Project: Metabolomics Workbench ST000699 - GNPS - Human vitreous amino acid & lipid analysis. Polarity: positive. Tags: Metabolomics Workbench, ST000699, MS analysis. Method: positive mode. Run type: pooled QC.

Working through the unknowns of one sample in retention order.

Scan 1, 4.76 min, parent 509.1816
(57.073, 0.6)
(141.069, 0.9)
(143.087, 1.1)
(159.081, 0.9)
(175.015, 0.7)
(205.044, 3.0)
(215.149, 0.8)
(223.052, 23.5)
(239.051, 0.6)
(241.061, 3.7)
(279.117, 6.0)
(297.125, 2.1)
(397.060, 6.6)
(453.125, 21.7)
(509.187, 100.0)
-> Likely metal adduct ion. (p = 0.66)

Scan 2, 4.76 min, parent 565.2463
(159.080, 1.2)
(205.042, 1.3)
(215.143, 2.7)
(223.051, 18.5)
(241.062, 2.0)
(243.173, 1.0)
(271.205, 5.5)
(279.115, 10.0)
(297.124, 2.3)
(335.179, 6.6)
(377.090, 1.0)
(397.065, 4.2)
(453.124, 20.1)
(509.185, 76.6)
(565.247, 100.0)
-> Tentative composition C29H43O7P2+. (p = 0.58).
Peak assignments: m/z 223.051 C11H12O3P+; m/z 271.205 C19H27O+; m/z 279.115 C15H20O3P+; m/z 453.124 C21H27O7P2+; m/z 509.185 C25H35O7P2+ (C4H8 lost); m/z 565.247 precursor

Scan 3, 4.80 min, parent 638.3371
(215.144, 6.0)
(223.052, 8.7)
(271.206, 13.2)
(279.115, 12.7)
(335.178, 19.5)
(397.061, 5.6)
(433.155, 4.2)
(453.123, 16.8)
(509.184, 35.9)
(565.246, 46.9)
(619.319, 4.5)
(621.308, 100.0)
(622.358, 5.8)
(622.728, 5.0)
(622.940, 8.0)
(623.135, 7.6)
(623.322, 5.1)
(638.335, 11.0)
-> Tentative composition C33H54NO7P2+. (p = 0.59).
Peak assignments: m/z 215.144 C15H19O+; m/z 223.052 C11H12O3P+; m/z 271.206 C19H27O+; m/z 279.115 C15H20O3P+; m/z 397.061 C17H19O7P2+; m/z 433.155 C19H31O7P2+; m/z 453.123 C21H27O7P2+; m/z 509.184 C25H35O7P2+; m/z 565.246 C29H43O7P2+ (C4H11N lost); m/z 621.308 C33H51O7P2+ (NH3 lost); m/z 638.335 precursor
Structure candidates for C33H50O7P2 [M+NH4]+, most likely first: CC(C)(C)c1ccc(OP2OCC3(CO2)COP(=O)(Oc2ccc(C(C)(C)C)cc2C(C)(C)C)OC3)c(C(C)(C)C)c1: 30%; something else: 70%

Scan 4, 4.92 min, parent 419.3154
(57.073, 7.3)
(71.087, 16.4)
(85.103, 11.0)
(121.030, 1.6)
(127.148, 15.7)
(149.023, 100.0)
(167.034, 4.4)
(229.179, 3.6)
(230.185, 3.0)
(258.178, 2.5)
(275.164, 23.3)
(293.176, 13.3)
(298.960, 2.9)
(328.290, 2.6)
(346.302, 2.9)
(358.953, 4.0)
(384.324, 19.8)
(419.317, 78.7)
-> Ion C26H43O4+, likely [M+H]+ of C26H42O4; structure open. Class: Benzene and substituted derivatives. This scan alone may not settle the call. (p = 0.78).
Peak assignments: m/z 127.148 C9H19+; m/z 149.023 C8H5O3+; m/z 167.034 C8H7O4+; m/z 275.164 C17H23O3+; m/z 293.176 C17H25O4+; m/z 419.317 precursor

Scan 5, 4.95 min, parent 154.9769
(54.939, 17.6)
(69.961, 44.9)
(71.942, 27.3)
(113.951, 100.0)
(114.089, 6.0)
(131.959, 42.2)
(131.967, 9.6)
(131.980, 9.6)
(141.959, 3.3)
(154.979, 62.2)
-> Likely inorganic or metal-containing ion. (p = 0.80)

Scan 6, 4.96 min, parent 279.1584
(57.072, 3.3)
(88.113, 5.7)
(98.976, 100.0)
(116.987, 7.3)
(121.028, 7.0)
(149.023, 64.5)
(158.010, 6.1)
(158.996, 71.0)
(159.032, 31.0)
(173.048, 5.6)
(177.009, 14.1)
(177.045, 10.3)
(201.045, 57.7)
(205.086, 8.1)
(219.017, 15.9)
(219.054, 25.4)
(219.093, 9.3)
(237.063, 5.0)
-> Reads as calcium adduct ion (CaC10H27N2O4+). (p = 0.73)

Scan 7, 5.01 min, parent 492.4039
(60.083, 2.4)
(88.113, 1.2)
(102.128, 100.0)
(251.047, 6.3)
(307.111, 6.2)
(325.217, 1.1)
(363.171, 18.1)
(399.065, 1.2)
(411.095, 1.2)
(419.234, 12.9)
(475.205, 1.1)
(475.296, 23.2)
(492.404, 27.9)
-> Low-mass fragments fit 102.128 C6H16N+. Tentative formulas, best first: C30H54NO4+ (32% of fragment height). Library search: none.

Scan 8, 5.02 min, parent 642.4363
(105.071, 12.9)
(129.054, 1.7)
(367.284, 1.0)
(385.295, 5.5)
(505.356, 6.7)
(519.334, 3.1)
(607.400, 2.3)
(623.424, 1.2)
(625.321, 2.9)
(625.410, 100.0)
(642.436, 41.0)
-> Tentative composition C38H60NO7+. (p = 0.51).
Peak assignments: m/z 105.071 C8H9+; m/z 385.295 C22H41O5+; m/z 625.410 C38H57O7+ (NH3 lost); m/z 642.436 precursor
Structure candidates for C38H56O7 [M+NH4]+, most likely first: CCCCCCCCCCCCCCCC(=O)OCC(O)C1OC(c2ccc(C)cc2)OC2COC(c3ccc(C)cc3)OC21 (in silico): 10%; something else: 90%

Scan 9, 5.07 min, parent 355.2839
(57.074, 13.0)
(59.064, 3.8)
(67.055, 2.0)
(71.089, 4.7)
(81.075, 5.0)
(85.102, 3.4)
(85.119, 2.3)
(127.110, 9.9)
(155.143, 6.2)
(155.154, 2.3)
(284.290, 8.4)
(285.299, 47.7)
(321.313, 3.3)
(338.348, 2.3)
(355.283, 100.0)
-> Tentative composition C21H39O4+. The call may need more than this one scan.

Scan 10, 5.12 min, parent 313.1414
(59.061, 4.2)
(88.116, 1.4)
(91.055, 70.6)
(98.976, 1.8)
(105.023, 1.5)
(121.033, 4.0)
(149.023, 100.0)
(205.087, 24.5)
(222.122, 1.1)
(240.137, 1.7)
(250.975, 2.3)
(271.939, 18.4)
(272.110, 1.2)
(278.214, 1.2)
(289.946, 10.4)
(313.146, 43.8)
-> [M+H]+ of C19H20O4; probably Benzyl butyl phthalate, CCCCOC(=O)c1ccccc1C(=O)OCc1ccccc1 or a near isomer. Class: Benzene and substituted derivatives. (p = 0.80).
Peak assignments: m/z 91.055 C7H7+; m/z 149.023 C8H5O3+; m/z 205.087 C12H13O3+; m/z 313.146 precursor
Structure candidates for C19H20O4 [M+H]+, most likely first: Benzyl butyl phthalate, CCCCOC(=O)c1ccccc1C(=O)OCc1ccccc1: 44%; something else: 56%

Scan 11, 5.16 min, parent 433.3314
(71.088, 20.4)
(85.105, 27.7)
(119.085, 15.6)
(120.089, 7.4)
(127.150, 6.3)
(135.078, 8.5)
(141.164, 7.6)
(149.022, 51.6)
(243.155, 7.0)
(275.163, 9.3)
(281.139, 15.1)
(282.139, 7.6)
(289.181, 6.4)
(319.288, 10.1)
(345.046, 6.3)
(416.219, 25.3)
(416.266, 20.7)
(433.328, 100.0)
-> Low-mass fragments fit 141.164 C10H21+. No confident formula. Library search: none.

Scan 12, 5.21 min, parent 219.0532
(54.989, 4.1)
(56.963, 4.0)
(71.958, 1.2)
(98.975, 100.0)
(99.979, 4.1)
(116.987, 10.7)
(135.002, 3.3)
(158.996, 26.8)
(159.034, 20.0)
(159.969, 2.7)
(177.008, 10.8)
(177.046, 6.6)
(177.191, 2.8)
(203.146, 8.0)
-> Likely metal adduct ion. (p = 0.60)

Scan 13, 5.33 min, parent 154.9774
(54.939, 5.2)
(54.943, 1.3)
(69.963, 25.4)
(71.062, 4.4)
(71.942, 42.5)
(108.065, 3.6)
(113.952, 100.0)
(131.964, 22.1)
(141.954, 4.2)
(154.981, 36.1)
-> Likely inorganic or metal-containing ion. (p = 0.80)

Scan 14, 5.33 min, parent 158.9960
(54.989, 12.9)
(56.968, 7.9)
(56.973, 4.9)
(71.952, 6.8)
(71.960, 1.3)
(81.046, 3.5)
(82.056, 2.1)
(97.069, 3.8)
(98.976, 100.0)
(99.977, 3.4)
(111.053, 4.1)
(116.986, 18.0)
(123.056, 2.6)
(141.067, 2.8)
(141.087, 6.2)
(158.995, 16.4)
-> Likely inorganic or metal-containing ion. (p = 0.80)

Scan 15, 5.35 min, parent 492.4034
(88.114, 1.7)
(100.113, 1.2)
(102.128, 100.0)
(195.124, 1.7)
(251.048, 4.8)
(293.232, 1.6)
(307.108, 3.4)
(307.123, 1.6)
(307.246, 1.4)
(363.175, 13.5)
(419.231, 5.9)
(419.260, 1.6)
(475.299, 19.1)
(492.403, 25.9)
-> Low-mass fragments fit 102.128 C6H16N+. Tentative formulas, best first: C30H54NO4+ (37% of fragment height). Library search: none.
